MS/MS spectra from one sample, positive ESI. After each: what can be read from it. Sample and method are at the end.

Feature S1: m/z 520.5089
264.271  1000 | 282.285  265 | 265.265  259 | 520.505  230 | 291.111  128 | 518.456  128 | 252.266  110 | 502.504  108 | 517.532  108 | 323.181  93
Ion formula probably C34H66NO2+. Retention 7.3 min.

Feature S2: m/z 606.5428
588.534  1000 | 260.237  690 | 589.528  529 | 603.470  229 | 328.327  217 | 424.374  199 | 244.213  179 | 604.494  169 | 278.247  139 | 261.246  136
Ion formula probably C38H72NO4+. Retention 6.6 min.
Peaks: 260.237: C18H30N+; 278.247: C18H32NO+; 424.374: C26H50NO3+; 588.534: C38H70NO3+ (loss of H2O)

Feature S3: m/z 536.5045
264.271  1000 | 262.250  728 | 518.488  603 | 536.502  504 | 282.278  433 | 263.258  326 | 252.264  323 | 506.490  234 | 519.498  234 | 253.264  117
Ion formula C34H66NO3+; adduct and structure open. Retention 6.9 min.
Peaks: 262.250: C18H32N+; 282.278: C18H36NO+; 506.490: C33H64NO2+ (loss of CH2O); 518.488: C34H64NO2+ (loss of H2O); 536.502: precursor

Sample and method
Source: Homo sapiens
Instrument: maXis
Study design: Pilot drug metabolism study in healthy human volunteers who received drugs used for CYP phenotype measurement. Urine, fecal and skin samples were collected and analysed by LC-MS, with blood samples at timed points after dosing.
Project: DrugMetabolism
Tags: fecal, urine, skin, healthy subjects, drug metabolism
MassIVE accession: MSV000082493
